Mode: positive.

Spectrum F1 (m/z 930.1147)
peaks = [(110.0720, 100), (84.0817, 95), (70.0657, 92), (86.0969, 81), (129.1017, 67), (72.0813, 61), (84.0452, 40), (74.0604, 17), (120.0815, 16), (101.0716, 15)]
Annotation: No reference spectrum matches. Formula: undetermined. Low-mass fragments fit 101.0716 C4H9N2O+, 86.0969 C5H12N+, 84.0452 C4H6NO+, 74.0604 C3H8NO+, 72.0813 C4H10N+, 70.0657 C4H8N+. Possible markers: 86.0969 (leucine or isoleucine immonium), 84.0452 (glutamate or glutamine fragment), 70.0657 (proline immonium).

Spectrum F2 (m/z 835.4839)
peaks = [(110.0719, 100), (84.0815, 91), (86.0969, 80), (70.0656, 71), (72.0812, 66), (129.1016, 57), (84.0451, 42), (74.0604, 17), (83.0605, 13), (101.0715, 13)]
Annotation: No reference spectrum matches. Formula: undetermined. Low-mass fragments fit 101.0715 C4H9N2O+, 86.0969 C5H12N+, 84.0815 C5H10N+, 84.0451 C4H6NO+, 83.0605 C4H7N2+, 74.0604 C3H8NO+, 72.0812 C4H10N+, 70.0656 C4H8N+. Possible markers: 86.0969 (leucine or isoleucine immonium), 84.0815 (lysine or pipecolate immonium), 84.0451 (glutamate or glutamine fragment).

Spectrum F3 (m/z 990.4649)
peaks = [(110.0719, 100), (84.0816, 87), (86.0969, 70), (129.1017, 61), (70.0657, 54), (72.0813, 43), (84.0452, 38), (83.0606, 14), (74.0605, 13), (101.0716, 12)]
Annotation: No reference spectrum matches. Formula: undetermined. Low-mass fragments fit 101.0716 C4H9N2O+, 86.0969 C5H12N+, 84.0816 C5H10N+, 84.0452 C4H6NO+, 83.0606 C4H7N2+, 74.0605 C3H8NO+, 72.0813 C4H10N+, 70.0657 C4H8N+. Possible markers: 86.0969 (leucine or isoleucine immonium), 84.0816 (lysine or pipecolate immonium), 84.0452 (glutamate or glutamine fragment).

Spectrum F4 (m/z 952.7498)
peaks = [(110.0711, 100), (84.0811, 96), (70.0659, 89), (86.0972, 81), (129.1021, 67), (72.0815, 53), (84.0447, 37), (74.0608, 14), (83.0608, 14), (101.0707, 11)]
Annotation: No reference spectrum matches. Formula: undetermined. Low-mass fragments fit 110.0711 C5H8N3+, 101.0707 C4H9N2O+, 86.0972 C5H12N+, 84.0811 C5H10N+, 84.0447 C4H6NO+, 83.0608 C4H7N2+, 74.0608 C3H8NO+, 72.0815 C4H10N+, 70.0659 C4H8N+. Possible markers: 110.0711 (histidine immonium), 86.0972 (leucine or isoleucine immonium), 84.0811 (lysine or pipecolate immonium).

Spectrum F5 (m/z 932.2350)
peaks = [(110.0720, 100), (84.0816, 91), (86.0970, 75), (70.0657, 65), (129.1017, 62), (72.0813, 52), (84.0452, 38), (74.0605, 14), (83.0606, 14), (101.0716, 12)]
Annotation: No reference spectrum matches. Formula: undetermined. Low-mass fragments fit 101.0716 C4H9N2O+, 86.0970 C5H12N+, 84.0452 C4H6NO+, 83.0606 C4H7N2+, 74.0605 C3H8NO+, 72.0813 C4H10N+, 70.0657 C4H8N+. Possible markers: 86.0970 (leucine or isoleucine immonium), 84.0452 (glutamate or glutamine fragment), 70.0657 (proline immonium).

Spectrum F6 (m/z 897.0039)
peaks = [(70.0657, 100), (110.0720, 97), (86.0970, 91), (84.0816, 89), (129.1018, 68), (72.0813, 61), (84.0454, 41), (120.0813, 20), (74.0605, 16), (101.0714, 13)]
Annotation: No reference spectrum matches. Formula: undetermined. Low-mass fragments fit 101.0714 C4H9N2O+, 86.0970 C5H12N+, 74.0605 C3H8NO+, 72.0813 C4H10N+, 70.0657 C4H8N+. Possible markers: 86.0970 (leucine or isoleucine immonium), 70.0657 (proline immonium).

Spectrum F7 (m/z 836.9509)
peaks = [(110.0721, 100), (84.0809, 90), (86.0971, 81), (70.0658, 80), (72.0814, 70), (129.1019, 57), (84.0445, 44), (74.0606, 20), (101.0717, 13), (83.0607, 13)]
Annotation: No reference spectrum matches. Formula: undetermined. Low-mass fragments fit 101.0717 C4H9N2O+, 86.0971 C5H12N+, 84.0809 C5H10N+, 84.0445 C4H6NO+, 83.0607 C4H7N2+, 74.0606 C3H8NO+, 72.0814 C4H10N+, 70.0658 C4H8N+. Possible markers: 86.0971 (leucine or isoleucine immonium), 84.0809 (lysine or pipecolate immonium), 84.0445 (glutamate or glutamine fragment).

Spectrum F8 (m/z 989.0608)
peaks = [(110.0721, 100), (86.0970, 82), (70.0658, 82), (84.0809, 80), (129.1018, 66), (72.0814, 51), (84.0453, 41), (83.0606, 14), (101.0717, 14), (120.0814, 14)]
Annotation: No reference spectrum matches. Formula: undetermined. Low-mass fragments fit 101.0717 C4H9N2O+, 86.0970 C5H12N+, 84.0809 C5H10N+, 83.0606 C4H7N2+, 72.0814 C4H10N+, 70.0658 C4H8N+. Possible markers: 86.0970 (leucine or isoleucine immonium), 84.0809 (lysine or pipecolate immonium), 70.0658 (proline immonium).

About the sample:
Species named by the depositors: Rattus norvegicus
Instrument: Thermo Q Exactive HF-X Orbitrap
Sample metadata: method: positive ion mode, reversed phase HSS T3; chromatography: Reversed phase; ACQUITY UPLC HSS T3 (100 x 2.1mm,1.8um); material: Rat H9C2 cell line
Data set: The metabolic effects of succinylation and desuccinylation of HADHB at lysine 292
